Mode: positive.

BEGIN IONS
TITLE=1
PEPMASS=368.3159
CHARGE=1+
57.0705 10 C4H9+
61.3543 3
74.0970 100 C4H12N+
85.6545 4
95.5947 4
218.5674 23
303.3125 5
END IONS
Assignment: Best ion formula, uncertain: C22H42NO3+. tR 278 s.

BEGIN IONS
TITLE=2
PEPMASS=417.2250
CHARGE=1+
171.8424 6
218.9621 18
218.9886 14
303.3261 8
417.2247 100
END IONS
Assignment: Best ion formula, uncertain: C22H34NaO6+. Another ion of the same compound would help confirm this. tR 283 s.

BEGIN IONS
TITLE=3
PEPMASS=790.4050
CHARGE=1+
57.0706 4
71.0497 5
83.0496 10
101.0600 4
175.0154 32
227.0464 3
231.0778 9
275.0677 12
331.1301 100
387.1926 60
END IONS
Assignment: By mass alone: 83.0496 C5H7O+, 71.0497 C4H7O+. No formula scored well. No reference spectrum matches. tR 287 s.

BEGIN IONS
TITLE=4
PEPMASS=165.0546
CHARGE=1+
59.9054 2
67.0547 9 C5H7+ (loss of C4H2O3)
79.0546 5 C6H7+ (loss of C3H2O3)
79.1068 2
81.0703 12 C6H9+ (loss of C3O3)
91.0547 2 C7H7+ (loss of C2H2O3)
93.0704 2 C7H9+ (loss of C2O3)
95.0857 5
105.0698 6
107.0493 3 C7H7O+ (loss of C2H2O2)
107.0857 4
109.1015 4
119.0857 7
119.1496 2
121.1012 7
122.0363 4 C7H6O2+•
135.0440 2 C8H7O2+ (loss of CH2O)
137.0596 3 C8H9O2+ (loss of CO)
141.9788 3
147.1166 15
150.0314 14 C8H6O3+•
165.0547 100 C9H9O3+ (precursor)
END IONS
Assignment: Ion formula C9H9O3+; adduct and structure open. tR 300 s.

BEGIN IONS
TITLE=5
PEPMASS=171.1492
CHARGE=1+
55.0549 12 C4H7+
69.0706 7 C5H9+
72.0450 82 C3H6NO+ (loss of C6H13N)
83.0860 28 C6H11+ (loss of C3H8N2O)
89.0714 100 C3H9N2O+ (loss of C6H10)
107.0860 2
135.1172 4
153.1272 2
171.1492 91 C9H19N2O+ (precursor)
END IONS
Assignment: C9H19N2O+; most likely C9H18N2O as [M+H]+. No structure assigned. tR 300 s.
Candidates for C9H18N2O [M+H]+, with the chance of each: 3-Cyclohexyl-1,1-dimethylurea, CN(C)C(=O)NC1CCCCC1, p=28%; something else, p=72%

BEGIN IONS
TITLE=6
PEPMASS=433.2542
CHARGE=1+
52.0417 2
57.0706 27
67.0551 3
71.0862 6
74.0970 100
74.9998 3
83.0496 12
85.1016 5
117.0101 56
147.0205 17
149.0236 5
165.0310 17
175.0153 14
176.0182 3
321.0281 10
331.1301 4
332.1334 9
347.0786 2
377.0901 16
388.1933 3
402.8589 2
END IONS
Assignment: By mass alone: 83.0496 C5H7O+, 74.0970 C4H12N+, 71.0862 C5H11+, 57.0706 C4H9+. No formula scored well. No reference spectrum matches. tR 303 s.

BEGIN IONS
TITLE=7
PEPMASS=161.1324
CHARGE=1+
51.0779 5
55.0547 4 C4H7+
67.0547 9 C5H7+ (loss of C7H10)
69.0705 6 C5H9+ (loss of C7H8)
71.0771 5
79.0547 11 C6H7+ (loss of C6H10)
81.0701 16 C6H9+ (loss of C6H8)
82.9287 5
88.0006 5
88.0218 9
91.0547 36 C7H7+ (loss of C5H10)
93.0701 12 C7H9+ (loss of C5H8)
105.0334 5
105.0700 59 C8H9+ (loss of C4H8)
114.9710 6
116.0540 5
119.0856 75 C9H11+ (loss of C3H6)
130.0619 5
131.0851 6 C10H11+ (loss of C2H6)
133.0648 76
133.1012 59 C10H13+ (loss of C2H4)
137.9864 5
147.9247 6
161.1323 100 C12H17+ (precursor)
END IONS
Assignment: Ion formula C12H17+; adduct and structure open. tR 303 s.
Candidates for C12H18O [M+H-H2O]+, with the chance of each: 1-ethenyl-2-methyl-5-prop-1-en-2-ylcyclohex-2-en-1-ol, C=CC1(O)CC(C(=C)C)CC=C1C, p=3%; CC1(C)C2CC=C(C3(O)CC3)C1C2, p=3%; 3-(6,6-dimethyl-2-bicyclo[3.1.1]hept-2-enyl)prop-2-en-1-ol, CC1(C)C2CC=C(C=CCO)C1C2, p=3%; 4,7-dimethyl-2,3,4,4a,5,6-hexahydronaphthalen-2-ol, CC1=CC2=CC(O)CC(C)C2CC1, p=3%; something else, p=88%

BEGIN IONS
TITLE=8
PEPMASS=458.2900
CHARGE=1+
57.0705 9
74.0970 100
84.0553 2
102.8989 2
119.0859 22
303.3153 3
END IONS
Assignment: Candidate ion formulas, none certain: C27H40NO5+, score 0.87. If C27H40NO5+: assigned ions: 119.0859 C9H11+, 74.0970 C4H12N+, 57.0705 C4H9+. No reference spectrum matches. tR 315 s.

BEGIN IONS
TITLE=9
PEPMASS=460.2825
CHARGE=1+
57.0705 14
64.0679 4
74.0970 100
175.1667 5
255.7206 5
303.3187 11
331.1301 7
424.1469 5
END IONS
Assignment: By mass alone: 74.0970 C4H12N+, 57.0705 C4H9+. No formula scored well. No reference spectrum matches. tR 322 s.

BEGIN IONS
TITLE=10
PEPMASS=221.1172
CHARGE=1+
55.0185 7 C3H3O+
57.0705 29 C4H9+
67.0549 6 C5H7+
69.0705 2
71.0498 11 C4H7O+
73.0474 8
81.0705 6 C6H9+
83.0860 2
91.0579 19
95.0858 9 C7H11+
105.0700 2
109.1012 3
121.0651 3
133.1015 5 C10H13+ (loss of C3H4O3)
137.0597 23 C8H9O2+ (loss of C5H8O)
151.0752 3
161.0960 79 C11H13O+ (loss of C2H4O2)
165.0546 93 C9H9O3+ (loss of C4H8)
175.1117 18 C12H15O+ (loss of CH2O2)
179.1066 100 C11H15O2+ (loss of C2H2O)
193.1224 6 C12H17O2+ (loss of CO)
203.1066 14 C13H15O2+ (loss of H2O)
221.1170 65 C13H17O3+ (precursor)
END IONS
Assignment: C13H17O3+; most likely C13H16O3 as [M+H]+. No structure assigned. tR 330 s.
Candidates for C13H16O3 [M+H]+, with the chance of each: 1-(5-Acetyl-2-hydroxyphenyl)-3-methylbutan-1-one, CC(=O)c1ccc(O)c(C(=O)CC(C)C)c1, p=10%; 7-tert-butyl-1-oxaspiro[4.5]deca-6,9-diene-2,8-dione, CC(C)(C)C1=CC2(C=CC1=O)CCC(=O)O2, p=3%; something else, p=87%

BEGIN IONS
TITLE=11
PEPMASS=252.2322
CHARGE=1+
55.0549 36 C4H7+
57.0704 22 C4H9+
67.0548 46 C5H7+
69.0705 68 C5H9+
81.0704 91 C6H9+
83.0860 50 C6H11+
86.0605 11 C4H8NO+
91.0546 14 C7H7+
93.0701 17 C7H9+
95.0860 100 C7H11+
97.0651 14 C6H9O+
97.1015 41 C7H13+
100.0757 19 C5H10NO+
105.0698 13 C8H9+
107.0856 16 C8H11+
109.1015 53 C8H13+
111.0804 11 C7H11O+
111.1169 14 C8H15+
114.0911 19 C6H12NO+
119.0851 16 C9H11+
121.1017 27 C9H13+
123.1171 37 C9H15+
125.0957 13 C8H13O+
133.1012 33 C10H13+
135.1166 29 C10H15+
137.1328 40 C10H17+
139.1115 14 C9H15O+
147.1163 22
149.1327 10 C11H17+
151.1478 22 C11H19+
161.1328 26
175.1475 10
217.1950 74 C16H25+ (loss of H2O + NH3)
220.0494 20
235.2056 64 C16H27O+ (loss of NH3)
252.2316 41 C16H30NO+ (precursor)
END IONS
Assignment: A weak lead: FA 16:2 amide, C16H29NO, [M+H]+. tR 334 s.

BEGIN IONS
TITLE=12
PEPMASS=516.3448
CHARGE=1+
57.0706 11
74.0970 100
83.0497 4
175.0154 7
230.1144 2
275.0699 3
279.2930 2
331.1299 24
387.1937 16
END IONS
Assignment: By mass alone: 74.0970 C4H12N+, 57.0706 C4H9+. No formula scored well. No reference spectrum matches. tR 343 s.

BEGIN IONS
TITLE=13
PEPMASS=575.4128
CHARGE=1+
55.0549 5 C4H7+
57.0707 3 C4H9+
63.9334 3
67.0548 8 C5H7+
69.0706 13 C5H9+
81.0703 9 C6H9+
83.0860 7 C6H11+
95.0860 11 C7H11+
97.1019 4 C7H13+
107.0862 5 C8H11+
109.1017 4 C8H13+
121.1012 6 C9H13+
124.8801 3
135.1163 4 C10H15+
173.1515 3
303.3121 6
303.3461 4
326.9877 3
575.4129 100 C29H60NaO9+ (precursor)
END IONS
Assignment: C29H60NaO9+; most likely C29H60O9 as [M+Na]+. No structure assigned. Class: Organooxygen compounds. Another ion of the same compound would help confirm this. tR 348 s.

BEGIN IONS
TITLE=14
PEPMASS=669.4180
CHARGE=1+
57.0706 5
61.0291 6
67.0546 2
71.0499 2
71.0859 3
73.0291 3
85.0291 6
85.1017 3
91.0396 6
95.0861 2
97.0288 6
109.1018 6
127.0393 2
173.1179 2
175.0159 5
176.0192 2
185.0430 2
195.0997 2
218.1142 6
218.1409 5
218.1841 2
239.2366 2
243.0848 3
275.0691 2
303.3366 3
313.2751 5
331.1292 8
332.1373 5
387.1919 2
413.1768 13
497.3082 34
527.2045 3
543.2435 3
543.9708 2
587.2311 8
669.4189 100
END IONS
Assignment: C34H62NaO11+; most likely C34H62O11 as [M+Na]+. No structure assigned. tR 357 s.

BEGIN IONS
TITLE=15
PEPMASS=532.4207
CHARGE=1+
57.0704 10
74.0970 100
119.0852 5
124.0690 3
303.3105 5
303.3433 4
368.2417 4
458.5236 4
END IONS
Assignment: Candidate ion formulas, none certain: C29H58NO7+, score 0.62. If C29H58NO7+: assigned ions: 119.0852 C9H11+, 57.0704 C4H9+. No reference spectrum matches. tR 361 s.

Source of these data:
Organism or sample type: Synechococcus elongatus
Acquired on: Q Exactive HF
Treatment: no protein control
Extract: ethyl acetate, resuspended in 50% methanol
Genotype: cutA knockout
Material: cell extract
Data set: V28 4 Cell Extracts of Synechococcus delta cutA and E. coli BW25113 WT after incubation with E. coli CutA
